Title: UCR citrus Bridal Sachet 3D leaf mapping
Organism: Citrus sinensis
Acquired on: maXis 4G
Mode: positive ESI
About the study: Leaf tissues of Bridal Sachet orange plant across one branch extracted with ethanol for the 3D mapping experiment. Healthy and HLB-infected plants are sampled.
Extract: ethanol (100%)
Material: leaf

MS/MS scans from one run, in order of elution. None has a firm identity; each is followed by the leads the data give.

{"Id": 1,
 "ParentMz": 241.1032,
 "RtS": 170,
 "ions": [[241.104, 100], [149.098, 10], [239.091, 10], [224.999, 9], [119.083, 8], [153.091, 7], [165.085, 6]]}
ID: Ion formula probably C10H18NaO5+. Another ion of the same compound would help confirm this.

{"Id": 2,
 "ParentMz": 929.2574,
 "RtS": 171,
 "ions": [[317.063, 100, "C16H13O7+"], [301.066, 24], [127.037, 23, "C6H7O3+"], [318.069, 20], [271.079, 16, "C12H15O7+"], [302.039, 14], [286.055, 11], [767.204, 11], [187.058, 10, "C8H11O5+"], [273.065, 8], [289.095, 8], [85.030, 7], [177.056, 7], [145.048, 7, "C6H9O4+"], [163.082, 7], [284.113, 6], [927.368, 6], [277.094, 6], [926.361, 6], [319.064, 6, "C12H15O10+"], [276.058, 6], [425.110, 6]]}
ID: C40H49O25+; most likely C40H52O27 as [M+H-2H2O]+. No structure assigned. Estimated probability 0.75.

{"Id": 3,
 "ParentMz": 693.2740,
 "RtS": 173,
 "ions": [[319.127, 100, "C16H19N2O5+"], [337.141, 90], [301.117, 52, "C16H17N2O4+"], [207.063, 41], [538.216, 41], [177.054, 40, "C10H9O3+"], [259.110, 33, "C19H15O+"], [204.059, 25, "C6H10N3O5+"], [149.092, 22, "C5H13N2O3+"], [293.080, 22], [338.138, 21, "C20H20NO4+"], [506.194, 19], [335.117, 19], [311.145, 19], [308.078, 18], [690.330, 17], [320.129, 16], [691.209, 16], [172.041, 16], [232.129, 16, "C9H18N3O4+"], [369.117, 16], [507.186, 16]]}
ID: Ion formula probably C35H41N4O11+. A better scan would help confirm this. Estimated probability 0.69.

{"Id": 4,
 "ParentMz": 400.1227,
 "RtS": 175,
 "ions": [[152.070, 100, "C8H10NO2+"], [134.061, 33, "C8H8NO+"], [153.072, 11], [85.033, 8], [219.051, 5], [261.026, 5], [133.086, 5, "C6H13O3+"], [381.741, 5], [224.162, 4], [137.131, 4], [367.174, 4], [232.090, 4], [127.032, 3], [161.134, 3], [207.103, 3], [231.052, 3], [136.063, 3], [222.013, 3], [117.068, 3], [109.040, 3], [137.146, 3], [184.079, 3]]}
ID: Ion formula probably C17H22NO10+. A better scan would help confirm this. Estimated probability 0.77.

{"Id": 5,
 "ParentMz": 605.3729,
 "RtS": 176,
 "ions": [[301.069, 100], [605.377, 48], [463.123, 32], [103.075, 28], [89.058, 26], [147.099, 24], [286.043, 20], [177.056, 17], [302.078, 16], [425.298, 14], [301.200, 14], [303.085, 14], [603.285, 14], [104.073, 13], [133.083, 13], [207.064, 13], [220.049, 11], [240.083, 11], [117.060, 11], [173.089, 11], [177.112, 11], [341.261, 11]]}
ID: Ion formula probably C27H57O14+. A better scan would help confirm this.

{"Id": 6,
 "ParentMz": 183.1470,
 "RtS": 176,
 "ions": [[156.139, 100, "C9H18NO+ (loss of HCN)"], [183.150, 53, "C10H19N2O+ (precursor)"], [132.963, 9], [143.087, 8], [90.945, 5], [141.959, 5]]}
ID: C10H19N2O+; most likely C10H18N2O as [M+H]+. No structure assigned. A better scan would help confirm this. Estimated probability 0.86.

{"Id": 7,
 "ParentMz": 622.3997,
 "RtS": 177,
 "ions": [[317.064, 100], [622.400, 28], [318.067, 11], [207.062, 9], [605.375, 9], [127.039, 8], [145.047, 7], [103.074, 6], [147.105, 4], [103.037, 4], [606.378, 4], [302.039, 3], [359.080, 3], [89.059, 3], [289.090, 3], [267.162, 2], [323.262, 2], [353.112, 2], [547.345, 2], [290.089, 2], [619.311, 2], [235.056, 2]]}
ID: Ion formula probably C27H60NO14+.

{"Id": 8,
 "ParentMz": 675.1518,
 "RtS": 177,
 "ions": [[675.153, 100, "C29H32NaO17+ (precursor)"], [329.079, 24], [349.118, 21], [347.076, 17, "C17H15O8+"], [671.393, 10], [267.083, 7], [368.051, 7], [245.124, 7], [673.300, 7], [147.038, 6], [114.058, 6], [350.130, 6], [353.024, 6], [494.158, 6], [354.042, 6], [412.168, 6], [150.101, 5], [322.035, 5], [509.724, 5], [168.100, 5], [246.111, 5], [293.097, 5]]}
ID: Ion formula probably C29H32NaO17+. Estimated probability 0.85.

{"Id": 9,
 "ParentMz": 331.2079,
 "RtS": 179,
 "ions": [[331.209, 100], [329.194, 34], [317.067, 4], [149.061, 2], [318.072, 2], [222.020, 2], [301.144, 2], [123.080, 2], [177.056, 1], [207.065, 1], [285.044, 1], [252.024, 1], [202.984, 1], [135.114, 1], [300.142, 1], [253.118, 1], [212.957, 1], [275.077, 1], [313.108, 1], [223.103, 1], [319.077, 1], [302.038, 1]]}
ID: Ion formula C15H32NaO6+; adduct and structure open. Another ion of the same compound would help confirm this.

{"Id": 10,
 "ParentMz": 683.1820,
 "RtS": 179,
 "ions": [[377.084, 100, "C18H17O9+"], [378.086, 24], [347.037, 10, "C16H11O9+"], [362.057, 8], [319.040, 7], [127.042, 7], [683.173, 6, "C30H35O18+ (precursor)"], [344.054, 6], [680.391, 6], [187.061, 5], [681.264, 5], [415.169, 5], [145.049, 5, "C6H9O4+"], [307.255, 5], [319.126, 4], [289.092, 4], [681.302, 4], [322.098, 4], [122.103, 3], [260.260, 3], [267.221, 3], [658.800, 3]]}
ID: C30H35O18+; most likely C30H34O18 as [M+H]+. No structure assigned. A better scan would help confirm this. Estimated probability 0.91.

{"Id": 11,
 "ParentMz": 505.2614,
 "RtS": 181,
 "ions": [[257.210, 100, "C15H29O3+"], [221.189, 42, "C15H25O+"], [191.177, 21, "C14H23+"], [239.197, 20], [258.213, 16], [227.186, 15], [209.188, 15, "C14H25O+"], [503.229, 14], [219.172, 11, "C15H23O+"], [203.180, 11, "C15H23+"], [207.182, 9], [165.088, 9], [323.256, 8, "C20H35O3+"], [189.164, 8, "C14H21+"], [209.046, 8], [493.734, 8], [177.056, 7], [317.174, 7], [369.146, 7], [215.123, 7], [467.090, 7], [124.119, 7]]}
ID: Ion formula probably C24H41O11+. A better scan would help confirm this. Estimated probability 0.73.

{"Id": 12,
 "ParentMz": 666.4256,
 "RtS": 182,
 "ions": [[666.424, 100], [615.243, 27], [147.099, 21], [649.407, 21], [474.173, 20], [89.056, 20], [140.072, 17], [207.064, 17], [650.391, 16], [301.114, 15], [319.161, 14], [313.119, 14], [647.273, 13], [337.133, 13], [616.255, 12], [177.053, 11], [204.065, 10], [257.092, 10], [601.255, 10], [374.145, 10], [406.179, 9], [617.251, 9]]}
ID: Ion formula probably C29H64NO15+. A better scan would help confirm this.

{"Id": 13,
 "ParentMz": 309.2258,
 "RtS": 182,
 "ions": [[117.090, 100, "C6H13O2+"], [309.224, 58, "C15H33O6+ (precursor)"], [175.128, 42], [115.076, 18, "C6H11O2+"], [99.077, 14], [193.142, 12, "C9H21O4+"], [233.175, 11, "C12H25O4+ (loss of C3H8O2)"], [251.186, 8, "C12H27O5+ (loss of C3H6O)"], [107.085, 8, "C8H11+"], [149.018, 8], [121.099, 8], [145.088, 8], [95.088, 8], [176.131, 7], [147.077, 7], [149.096, 7, "C10H13O+"], [278.121, 7], [77.060, 6, "C3H9O2+"], [177.045, 6], [205.146, 6], [287.100, 6], [307.157, 6]]}
ID: C15H33O6+; most likely C15H32O6 as [M+H]+. No structure assigned. A better scan would help confirm this. Estimated probability 0.75.
Possible structures for C15H32O6 [M+H]+ (probability): PPG (5), CC(O)COC(C)COC(C)COC(C)COC(C)CO, p=0.22; CC(O)COC(C)COCC(C)OCC(C)OCC(C)O, p=0.03; something else, p=0.75

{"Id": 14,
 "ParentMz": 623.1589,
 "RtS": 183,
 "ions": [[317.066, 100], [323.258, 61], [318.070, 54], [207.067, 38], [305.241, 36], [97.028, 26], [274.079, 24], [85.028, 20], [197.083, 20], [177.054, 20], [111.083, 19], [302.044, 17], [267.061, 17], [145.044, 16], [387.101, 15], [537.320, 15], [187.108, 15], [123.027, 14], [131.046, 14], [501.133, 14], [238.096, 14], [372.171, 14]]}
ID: Ion formula probably C28H31O16+. A better scan would help confirm this.

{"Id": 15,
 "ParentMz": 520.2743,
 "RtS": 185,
 "ions": [[219.174, 100, "C15H23O+"], [201.161, 62], [137.097, 43, "C9H13O+"], [145.049, 38, "C6H9O4+"], [127.037, 28, "C6H7O3+"], [81.069, 27, "C6H9+"], [93.069, 24, "C7H9+"], [503.251, 20, "C24H39O11+ (loss of NH3)"], [177.052, 19, "C10H9O3+"], [133.099, 19], [481.224, 18], [121.100, 17, "C9H13+"], [163.107, 17], [249.061, 17, "C9H13O8+"], [135.118, 16, "C10H15+"], [123.075, 15], [128.107, 15], [225.076, 15, "C11H13O5+"], [86.070, 15], [145.096, 15], [161.134, 15], [235.166, 15, "C15H23O2+"]]}
ID: Ion formula probably C24H42NO11+. Estimated probability 0.59.

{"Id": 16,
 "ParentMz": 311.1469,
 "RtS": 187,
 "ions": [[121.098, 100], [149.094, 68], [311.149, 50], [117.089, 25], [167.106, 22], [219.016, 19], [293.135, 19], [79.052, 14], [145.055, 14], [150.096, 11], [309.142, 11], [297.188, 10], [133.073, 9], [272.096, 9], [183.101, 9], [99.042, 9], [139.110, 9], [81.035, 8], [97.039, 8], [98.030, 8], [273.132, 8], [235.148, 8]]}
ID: Ion formula C16H23O6+; adduct and structure open. A better scan would help confirm this.

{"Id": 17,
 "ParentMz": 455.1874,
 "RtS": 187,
 "ions": [[455.186, 100, "C20H32NaO10+ (precursor)"], [369.150, 76], [191.154, 12], [209.155, 11, "C13H21O2+"], [370.150, 10], [351.136, 9], [161.124, 7], [288.075, 6], [207.069, 6], [226.930, 6], [189.121, 6], [314.079, 6], [352.139, 5], [370.194, 5], [178.061, 5], [367.142, 5], [378.143, 5], [394.226, 5], [247.055, 5], [325.131, 5], [444.174, 5], [207.017, 5]]}
ID: C20H32NaO10+; most likely C20H32O10 as [M+Na]+. No structure assigned. A better scan would help confirm this. Estimated probability 0.76.

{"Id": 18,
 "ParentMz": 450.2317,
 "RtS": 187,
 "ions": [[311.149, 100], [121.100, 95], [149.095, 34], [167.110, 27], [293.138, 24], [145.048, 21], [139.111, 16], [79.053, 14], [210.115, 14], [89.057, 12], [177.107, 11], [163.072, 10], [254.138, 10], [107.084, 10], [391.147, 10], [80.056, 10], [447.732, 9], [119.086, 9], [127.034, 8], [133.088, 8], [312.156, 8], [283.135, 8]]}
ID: C20H36NO10+; most likely C20H32O10 as [M+NH4]+. No structure assigned.

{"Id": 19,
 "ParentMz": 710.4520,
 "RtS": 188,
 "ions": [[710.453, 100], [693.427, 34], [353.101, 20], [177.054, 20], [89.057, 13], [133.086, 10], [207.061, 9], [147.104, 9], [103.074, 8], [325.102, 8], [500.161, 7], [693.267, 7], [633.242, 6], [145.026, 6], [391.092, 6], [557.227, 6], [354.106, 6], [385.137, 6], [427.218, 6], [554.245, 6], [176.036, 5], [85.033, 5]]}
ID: Ion formula probably C31H68NO16+. A better scan would help confirm this.

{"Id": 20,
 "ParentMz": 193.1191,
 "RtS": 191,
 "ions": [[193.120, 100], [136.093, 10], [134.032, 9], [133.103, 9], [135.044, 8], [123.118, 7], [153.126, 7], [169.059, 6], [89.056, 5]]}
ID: Ion formula C10H18NaO2+; adduct and structure open. Another ion of the same compound would help confirm this.

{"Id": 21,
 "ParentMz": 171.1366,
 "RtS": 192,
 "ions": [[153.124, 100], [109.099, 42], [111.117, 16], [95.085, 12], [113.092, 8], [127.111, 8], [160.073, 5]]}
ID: Ion formula C10H19O2+; adduct and structure open. A better scan would help confirm this.

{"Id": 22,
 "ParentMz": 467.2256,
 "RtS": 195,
 "ions": [[201.161, 100, "C15H21+"], [145.102, 25, "C11H13+"], [177.117, 19], [143.087, 18], [159.027, 17, "C6H7O5+"], [177.052, 17], [133.082, 17], [109.025, 15], [135.113, 14], [467.224, 13, "C24H35O9+ (precursor)"], [164.104, 12], [121.093, 12], [131.083, 11], [241.097, 11], [105.016, 11], [117.089, 11, "C6H13O2+"], [141.049, 10], [178.057, 10], [127.036, 9], [465.117, 9], [142.071, 9], [161.121, 9]]}
ID: Ion formula probably C24H35O9+. A better scan would help confirm this. Estimated probability 0.78.
